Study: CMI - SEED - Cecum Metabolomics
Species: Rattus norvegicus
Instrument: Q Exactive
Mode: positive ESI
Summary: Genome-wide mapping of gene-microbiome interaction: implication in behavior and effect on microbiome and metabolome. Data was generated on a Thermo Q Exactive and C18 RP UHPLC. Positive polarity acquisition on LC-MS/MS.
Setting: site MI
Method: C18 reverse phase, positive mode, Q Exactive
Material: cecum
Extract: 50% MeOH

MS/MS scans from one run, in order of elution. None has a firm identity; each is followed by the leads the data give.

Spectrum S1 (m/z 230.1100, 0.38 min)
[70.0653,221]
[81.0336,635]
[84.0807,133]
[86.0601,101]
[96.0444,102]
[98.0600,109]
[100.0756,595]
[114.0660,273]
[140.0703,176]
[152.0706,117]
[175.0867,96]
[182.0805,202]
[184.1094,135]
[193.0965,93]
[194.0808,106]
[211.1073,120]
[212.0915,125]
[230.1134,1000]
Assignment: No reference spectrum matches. No confident formula. Small ions: 100.0756 C5H10NO+, 86.0601 C4H8NO+, 70.0653 C4H8N+. Possible markers: 70.0653 (proline immonium).

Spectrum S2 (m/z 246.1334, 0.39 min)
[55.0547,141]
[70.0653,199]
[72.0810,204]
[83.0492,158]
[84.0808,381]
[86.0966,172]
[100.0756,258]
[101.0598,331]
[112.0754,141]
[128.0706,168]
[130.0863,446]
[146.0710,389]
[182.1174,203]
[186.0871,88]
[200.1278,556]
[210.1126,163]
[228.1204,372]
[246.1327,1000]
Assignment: Tentative composition C11H20NO5+. Confidence 0.78.
Fragment ions: 246.1327 C11H20NO5+ precursor | 210.1126 C11H16NO3+ (2 H2O lost) | 200.1278 C10H18NO3+ (CH2O2 lost) | 182.1174 C10H16NO2+ (CH2O2 + H2O lost) | 130.0863 C6H12NO2+ (C5H8O3 lost) | 128.0706 C6H10NO2+ (C5H10O3 lost) | 112.0754 C6H10NO+ (C5H10O4 lost) | 101.0598 C5H9O2+ (C6H11NO3 lost) | 100.0756 C5H10NO+ (C6H10O4 lost) | 86.0966 C5H12N+ (C6H8O5 lost) | 84.0808 C5H10N+ (C6H10O5 lost) | 83.0492 C5H7O+ (C6H13NO4 lost) | 72.0810 C4H10N+ (C7H10O5 lost) | 70.0653 C4H8N+ (C7H12O5 lost) | 55.0547 C4H7+ (C7H13NO5 lost)

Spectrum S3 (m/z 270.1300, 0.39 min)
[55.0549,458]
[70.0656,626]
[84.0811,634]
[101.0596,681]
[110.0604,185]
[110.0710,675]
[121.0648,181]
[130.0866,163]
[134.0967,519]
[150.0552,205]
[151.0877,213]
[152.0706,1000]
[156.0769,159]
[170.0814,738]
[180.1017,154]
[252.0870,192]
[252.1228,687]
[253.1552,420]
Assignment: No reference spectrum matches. No confident formula. Small ions: 134.0967 C9H12N+, 130.0866 C6H12NO2+, 101.0596 C5H9O2+, 84.0811 C5H10N+, 70.0656 C4H8N+. Possible markers: 84.0811 (lysine or pipecolate immonium), 70.0656 (proline immonium).

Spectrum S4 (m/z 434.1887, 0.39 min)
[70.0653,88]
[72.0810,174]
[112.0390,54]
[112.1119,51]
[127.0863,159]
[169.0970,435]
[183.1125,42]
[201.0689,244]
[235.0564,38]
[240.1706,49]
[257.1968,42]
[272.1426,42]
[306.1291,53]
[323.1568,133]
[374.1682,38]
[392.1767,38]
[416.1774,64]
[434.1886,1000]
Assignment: C17H32N5O4S2+; most likely C17H31N5O4S2 as [M+H]+. No structure assigned. Likely class: Carboxylic acids and derivatives. Confidence 0.87.
Fragment ions: 434.1886 C17H32N5O4S2+ precursor | 416.1774 C17H30N5O3S2+ (H2O lost) | 392.1767 C15H30N5O3S2+ (C2H2O lost) | 374.1682 C15H28N5O2S2+ (C2H4O2 lost) | 323.1568 C12H27N4O2S2+ (C5H5NO2 lost) | 306.1291 C12H24N3O2S2+ (C5H8N2O2 lost) | 272.1426 C12H22N3O2S+ (C5H10N2O2S lost) | 257.1968 C12H25N4O2+ (C5H7NO2S2 lost) | 240.1706 C12H22N3O2+ (C5H10N2O2S2 lost) | 183.1125 C9H15N2O2+ | 169.0970 C8H13N2O2+ | 127.0863 C6H11N2O+ | 112.1119 C7H14N+ | 112.0390 C5H6NO2+ | 72.0810 C4H10N+ | 70.0653 C4H8N+

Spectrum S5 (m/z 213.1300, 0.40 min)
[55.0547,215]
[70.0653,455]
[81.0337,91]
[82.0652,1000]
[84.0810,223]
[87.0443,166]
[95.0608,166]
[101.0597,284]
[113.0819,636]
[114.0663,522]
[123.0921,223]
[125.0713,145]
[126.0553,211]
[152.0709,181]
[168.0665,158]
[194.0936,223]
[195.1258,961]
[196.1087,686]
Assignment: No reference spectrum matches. No confident formula. Small ions: 81.0337 C5H5O+, 55.0547 C4H7+.

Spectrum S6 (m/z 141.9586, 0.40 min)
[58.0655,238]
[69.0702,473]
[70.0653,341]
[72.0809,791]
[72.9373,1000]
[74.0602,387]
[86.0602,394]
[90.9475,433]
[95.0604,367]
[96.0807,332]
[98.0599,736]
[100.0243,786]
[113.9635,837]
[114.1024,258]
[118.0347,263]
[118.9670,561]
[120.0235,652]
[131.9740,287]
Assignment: Reads as iron adduct ion (FeC3H4NO2+). A better scan would help confirm this. Confidence 0.94.

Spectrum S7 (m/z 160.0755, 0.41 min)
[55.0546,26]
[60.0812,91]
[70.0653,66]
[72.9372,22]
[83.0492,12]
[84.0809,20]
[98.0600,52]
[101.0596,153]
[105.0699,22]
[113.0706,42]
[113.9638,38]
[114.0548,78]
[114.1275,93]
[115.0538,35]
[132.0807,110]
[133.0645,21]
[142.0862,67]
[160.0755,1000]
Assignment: C10H10NO+; most likely C10H9NO as [M+H]+. No structure assigned.

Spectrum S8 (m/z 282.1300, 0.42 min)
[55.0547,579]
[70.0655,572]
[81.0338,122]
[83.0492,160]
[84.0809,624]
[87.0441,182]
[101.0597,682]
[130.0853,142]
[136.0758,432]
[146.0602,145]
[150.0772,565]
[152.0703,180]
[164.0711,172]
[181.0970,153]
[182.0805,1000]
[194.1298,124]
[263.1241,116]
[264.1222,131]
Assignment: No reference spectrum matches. No confident formula. Small ions: 150.0772 C6H8N5+, 101.0597 C5H9O2+, 87.0441 C4H7O2+, 84.0809 C5H10N+, 83.0492 C5H7O+, 81.0338 C5H5O+, 70.0655 C4H8N+, 55.0547 C4H7+. Possible markers: 84.0809 (lysine or pipecolate immonium), 70.0655 (proline immonium).

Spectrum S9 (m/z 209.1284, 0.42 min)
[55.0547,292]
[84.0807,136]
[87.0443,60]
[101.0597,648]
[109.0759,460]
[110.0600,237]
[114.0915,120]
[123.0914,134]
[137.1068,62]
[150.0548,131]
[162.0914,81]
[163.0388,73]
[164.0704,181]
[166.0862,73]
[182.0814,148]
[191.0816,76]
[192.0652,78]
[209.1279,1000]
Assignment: Tentative composition C11H17N2O2+. Confidence 0.84.
Fragment ions: 209.1279 C11H17N2O2+ precursor | 166.0862 C9H12NO2+ (C2H5N lost) | 164.0704 C9H10NO2+ (C2H7N lost) | 162.0914 C10H12NO+ (CH5NO lost) | 150.0548 C8H8NO2+ (C3H9N lost) | 137.1068 C8H13N2+ (C3H4O2 lost) | 123.0914 C7H11N2+ (C4H6O2 lost) | 114.0915 C6H12NO+ (C5H5NO lost) | 110.0600 C6H8NO+ (C5H9NO lost) | 109.0759 C6H9N2+ (C5H8O2 lost) | 101.0597 C5H9O2+ (C6H8N2 lost) | 87.0443 C4H7O2+ (C7H10N2 lost) | 84.0807 C5H10N+ (C6H7NO2 lost) | 55.0547 C4H7+ (C7H10N2O2 lost)

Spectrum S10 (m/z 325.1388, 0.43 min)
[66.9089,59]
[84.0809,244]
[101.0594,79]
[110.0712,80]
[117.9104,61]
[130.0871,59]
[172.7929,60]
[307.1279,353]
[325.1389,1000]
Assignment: Tentative composition C15H21N2O6+. A better scan would help confirm this. Confidence 0.72.
Fragment ions: 325.1389 C15H21N2O6+ precursor | 307.1279 C15H19N2O5+ (H2O lost) | 130.0871 C6H12NO2+ (C9H9NO4 lost) | 101.0594 C5H9O2+ | 84.0809 C5H10N+

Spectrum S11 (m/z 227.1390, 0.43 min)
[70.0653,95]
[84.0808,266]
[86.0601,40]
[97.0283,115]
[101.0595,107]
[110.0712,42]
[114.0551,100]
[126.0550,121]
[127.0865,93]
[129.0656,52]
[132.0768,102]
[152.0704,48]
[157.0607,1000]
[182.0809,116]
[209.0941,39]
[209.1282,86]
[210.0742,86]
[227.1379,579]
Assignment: C11H19N2O3+; most likely C11H18N2O3 as [M+H]+. No structure assigned. Confidence 0.86.
Chance of each structure for C11H18N2O3 [M+H]+: 0.48 pentobarbital, CCCC(C)C1(CC)C(=O)NC(=O)NC1=O | 0.52 not listed
Fragment ions: 227.1379 C11H19N2O3+ precursor | 209.1282 C11H17N2O2+ (H2O lost) | 182.0809 C9H12NO3+ (C2H7N lost) | 157.0607 C6H9N2O3+ (C5H10 lost) | 152.0704 C8H10NO2+ (C3H9NO lost) | 129.0656 C5H9N2O2+ (C6H10O lost) | 127.0865 C6H11N2O+ (C5H8O2 lost) | 126.0550 C6H8NO2+ (C5H11NO lost) | 114.0551 C5H8NO2+ (C6H11NO lost) | 101.0595 C5H9O2+ (C6H10N2O lost) | 97.0283 C5H5O2+ (C6H14N2O lost) | 84.0808 C5H10N+ (C6H9NO3 lost) | 70.0653 C4H8N+ (C7H11NO3 lost)

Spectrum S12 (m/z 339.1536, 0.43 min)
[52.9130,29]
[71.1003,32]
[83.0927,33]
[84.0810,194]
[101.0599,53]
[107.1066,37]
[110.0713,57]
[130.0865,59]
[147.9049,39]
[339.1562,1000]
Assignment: C16H23N2O6+; most likely C16H22N2O6 as [M+H]+. No structure assigned. A better scan would help confirm this. Confidence 0.72.
Fragment ions: 339.1562 C16H23N2O6+ precursor | 130.0865 C6H12NO2+ | 101.0599 C5H9O2+ | 84.0810 C5H10N+

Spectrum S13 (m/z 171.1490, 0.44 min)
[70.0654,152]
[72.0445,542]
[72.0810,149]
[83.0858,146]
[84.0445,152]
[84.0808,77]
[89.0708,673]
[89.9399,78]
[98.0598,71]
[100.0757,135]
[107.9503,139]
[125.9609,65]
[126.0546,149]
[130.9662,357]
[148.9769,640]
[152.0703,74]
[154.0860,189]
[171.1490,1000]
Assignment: [M+H]+ of C9H18N2O; best candidate, uncertain: 3-Cyclohexyl-1,1-dimethylurea, CN(C)C(=O)NC1CCCCC1. Confidence 0.57.
Chance of each structure for C9H18N2O [M+H]+: 0.57 3-Cyclohexyl-1,1-dimethylurea, CN(C)C(=O)NC1CCCCC1 | 0.43 not listed
Fragment ions: 171.1490 C9H19N2O+ precursor | 100.0757 C5H10NO+ (C4H9N lost) | 98.0598 C5H8NO+ (C4H11N lost) | 89.0708 C3H9N2O+ (C6H10 lost) | 84.0808 C5H10N+ (C4H9NO lost) | 84.0445 C4H6NO+ (C5H13N lost) | 83.0858 C6H11+ (C3H8N2O lost) | 72.0810 C4H10N+ (C5H9NO lost) | 72.0445 C3H6NO+ (C6H13N lost) | 70.0654 C4H8N+ (C5H11NO lost)

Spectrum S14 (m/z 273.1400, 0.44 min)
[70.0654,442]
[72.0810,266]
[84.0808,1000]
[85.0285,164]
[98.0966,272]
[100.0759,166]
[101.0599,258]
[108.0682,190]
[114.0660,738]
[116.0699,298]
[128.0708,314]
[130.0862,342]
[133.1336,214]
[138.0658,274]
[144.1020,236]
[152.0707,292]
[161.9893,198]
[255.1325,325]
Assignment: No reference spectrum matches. No confident formula. Small ions: 152.0707 C8H10NO2+, 144.1020 C7H14NO2+, 128.0708 C6H10NO2+, 116.0699 C5H10NO2+, 100.0759 C5H10NO+, 98.0966 C6H12N+, 84.0808 C5H10N+, 72.0810 C4H10N+, 70.0654 C4H8N+. Possible markers: 84.0808 (lysine or pipecolate immonium), 70.0654 (proline immonium).

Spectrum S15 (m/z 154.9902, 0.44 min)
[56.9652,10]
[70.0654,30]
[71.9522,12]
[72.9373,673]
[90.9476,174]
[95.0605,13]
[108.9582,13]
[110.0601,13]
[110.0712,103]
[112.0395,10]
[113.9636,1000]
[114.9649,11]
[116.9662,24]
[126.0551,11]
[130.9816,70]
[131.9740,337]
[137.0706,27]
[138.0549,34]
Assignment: Likely inorganic or metal-containing ion. Confidence 0.80.

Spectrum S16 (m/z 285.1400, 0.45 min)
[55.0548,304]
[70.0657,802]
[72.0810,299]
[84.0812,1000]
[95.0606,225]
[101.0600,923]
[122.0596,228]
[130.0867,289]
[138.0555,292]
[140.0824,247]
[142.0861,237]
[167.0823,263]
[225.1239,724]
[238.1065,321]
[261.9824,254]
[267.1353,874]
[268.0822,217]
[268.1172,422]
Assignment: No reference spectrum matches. No confident formula. Small ions: 142.0861 C7H12NO2+, 130.0867 C6H12NO2+, 95.0606 C5H7N2+, 84.0812 C5H10N+, 72.0810 C4H10N+. Possible markers: 84.0812 (lysine or pipecolate immonium).

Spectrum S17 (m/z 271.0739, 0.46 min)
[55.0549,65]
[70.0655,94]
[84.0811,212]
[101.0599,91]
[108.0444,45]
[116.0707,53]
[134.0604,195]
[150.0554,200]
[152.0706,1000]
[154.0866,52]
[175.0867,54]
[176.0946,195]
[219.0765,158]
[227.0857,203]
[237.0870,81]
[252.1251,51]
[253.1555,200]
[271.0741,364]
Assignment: Tentative composition C11H15N2O4S+. Confidence 0.72.
Chance of each structure for C11H14N2O4S [M+H]+: 0.33 Cc1ncc(CO)c(C2NC(C(=O)O)CS2)c1O | 0.67 not listed
Fragment ions: 271.0741 C11H15N2O4S+ precursor | 237.0870 C11H13N2O4+ (H2S lost) | 219.0765 C11H11N2O3+ (H4OS lost) | 176.0946 C10H12N2O+• | 175.0867 C10H11N2O+ (CH4O3S lost) | 154.0866 C8H12NO2+ (C3H3NO2S lost) | 152.0706 C8H10NO2+ (C3H5NO2S lost) | 150.0554 C8H8NO2+ (C3H7NO2S lost) | 134.0604 C8H8NO+ (C3H7NO3S lost) | 116.0707 C5H10NO2+ (C6H5NO2S lost) | 108.0444 C6H6NO+ (C5H9NO3S lost) | 101.0599 C5H9O2+ (C6H6N2O2S lost) | 84.0811 C5H10N+ (C6H5NO4S lost) | 70.0655 C4H8N+ | 55.0549 C4H7+

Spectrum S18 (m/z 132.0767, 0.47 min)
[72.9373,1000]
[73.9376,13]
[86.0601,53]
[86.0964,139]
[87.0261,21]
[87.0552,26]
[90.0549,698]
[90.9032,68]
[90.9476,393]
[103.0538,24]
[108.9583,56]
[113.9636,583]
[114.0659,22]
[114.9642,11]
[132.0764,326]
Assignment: Composition C4H10N3O2+; not identified further. Some main peaks are unassigned, so the spectrum may be mixed.

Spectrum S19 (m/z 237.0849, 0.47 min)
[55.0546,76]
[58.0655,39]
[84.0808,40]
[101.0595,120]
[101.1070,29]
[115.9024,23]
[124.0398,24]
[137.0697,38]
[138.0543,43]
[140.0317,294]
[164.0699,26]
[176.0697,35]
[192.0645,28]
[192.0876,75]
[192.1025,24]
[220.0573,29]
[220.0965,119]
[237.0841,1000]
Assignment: Tentative composition C9H14N2NaO4+. Likely class: Carboxylic acids and derivatives. Confidence 0.70.
Fragment ions: 237.0841 C9H14N2NaO4+ precursor | 220.0573 C9H11NNaO4+ (NH3 lost) | 164.0699 C9H10NO2+ (H4NNaO2 lost) | 140.0317 C4H7NNaO3+ (C5H7NO lost) | 138.0543 C7H8NO2+ (C2H6NNaO2 lost) | 124.0398 C6H6NO2+ (C3H8NNaO2 lost) | 101.1070 C5H13N2+ (C4HNaO4 lost) | 101.0595 C5H9O2+ (C4H5N2NaO2 lost) | 84.0808 C5H10N+ (C4H4NNaO4 lost) | 58.0655 C3H8N+ (C6H6NNaO4 lost) | 55.0546 C4H7+ (C5H7N2NaO4 lost)

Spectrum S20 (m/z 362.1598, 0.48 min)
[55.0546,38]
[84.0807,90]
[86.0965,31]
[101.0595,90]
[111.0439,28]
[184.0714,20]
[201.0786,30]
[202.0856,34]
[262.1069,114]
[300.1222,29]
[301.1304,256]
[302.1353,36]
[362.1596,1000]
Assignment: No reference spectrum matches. Tentative formulas, best first: C19H24NO6+ 0.89. If C19H24NO6+: main product ions: 300.1222 C17H18NO4+, 262.1069 C14H16NO4+, 202.0856 C12H12NO2+, 111.0439 C6H7O2+, 101.0595 C5H9O2+, 55.0546 C4H7+.

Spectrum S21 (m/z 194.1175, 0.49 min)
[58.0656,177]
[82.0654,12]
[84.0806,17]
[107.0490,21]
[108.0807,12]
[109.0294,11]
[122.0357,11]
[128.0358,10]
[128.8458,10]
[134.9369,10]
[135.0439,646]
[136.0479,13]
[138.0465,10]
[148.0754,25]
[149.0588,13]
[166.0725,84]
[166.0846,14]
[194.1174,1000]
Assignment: [M]+ of C11H16NO2; best candidate, uncertain: (4-carboxyphenyl)methyl-trimethylazanium, C[N+](C)(C)Cc1ccc(C(=O)O)cc1. Confidence 0.56.
Chance of each structure for C11H16NO2 [M]+: 0.56 (4-carboxyphenyl)methyl-trimethylazanium, C[N+](C)(C)Cc1ccc(C(=O)O)cc1 | 0.06 (3-carboxyphenyl)methyl-trimethylazanium, C[N+](C)(C)Cc1cccc(C(=O)O)c1 | 0.38 not listed
Fragment ions: 194.1174 C11H16NO2+ precursor | 135.0439 C8H7O2+ (C3H9N lost) | 58.0656 C3H8N+ (C8H8O2 lost)

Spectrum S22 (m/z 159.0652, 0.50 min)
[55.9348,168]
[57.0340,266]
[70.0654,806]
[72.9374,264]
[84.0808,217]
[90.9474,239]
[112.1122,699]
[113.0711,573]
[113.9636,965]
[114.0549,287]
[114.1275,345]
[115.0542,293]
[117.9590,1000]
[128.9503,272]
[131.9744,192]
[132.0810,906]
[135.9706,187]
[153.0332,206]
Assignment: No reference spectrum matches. No confident formula. Small ions: 114.0549 C5H8NO2+, 113.0711 C5H9N2O+, 57.0340 C3H5O+.

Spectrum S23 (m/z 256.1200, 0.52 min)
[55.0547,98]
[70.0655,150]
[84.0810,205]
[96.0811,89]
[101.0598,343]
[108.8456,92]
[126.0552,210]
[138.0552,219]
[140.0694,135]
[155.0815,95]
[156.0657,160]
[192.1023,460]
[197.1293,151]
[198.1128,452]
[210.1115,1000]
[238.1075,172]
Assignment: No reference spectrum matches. No confident formula. Small ions: 156.0657 C7H10NO3+, 138.0552 C7H8NO2+, 126.0552 C6H8NO2+, 101.0598 C5H9O2+, 96.0811 C6H10N+, 84.0810 C5H10N+, 70.0655 C4H8N+, 55.0547 C4H7+. Possible markers: 84.0810 (lysine or pipecolate immonium).

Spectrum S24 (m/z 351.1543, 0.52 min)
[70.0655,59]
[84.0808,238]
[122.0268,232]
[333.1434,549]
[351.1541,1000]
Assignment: Tentative composition C17H23N2O6+. This ion alone may not settle the call. Confidence 0.51.
Fragment ions: 351.1541 C17H23N2O6+ precursor | 333.1434 C17H21N2O5+ (H2O lost) | 84.0808 C5H10N+ | 70.0655 C4H8N+

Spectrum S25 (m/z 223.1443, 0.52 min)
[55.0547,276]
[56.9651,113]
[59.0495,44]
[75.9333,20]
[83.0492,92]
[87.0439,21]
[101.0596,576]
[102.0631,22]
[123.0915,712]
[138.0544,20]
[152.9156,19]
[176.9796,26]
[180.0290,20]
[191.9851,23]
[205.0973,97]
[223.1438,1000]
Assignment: Tentative composition C12H19N2O2+. Confidence 0.84.
Fragment ions: 223.1438 C12H19N2O2+ precursor | 123.0915 C7H11N2+ (C5H8O2 lost) | 101.0596 C5H9O2+ (C7H10N2 lost) | 83.0492 C5H7O+ (C7H12N2O lost) | 59.0495 C3H7O+ (C9H12N2O lost) | 55.0547 C4H7+ (C8H12N2O2 lost)
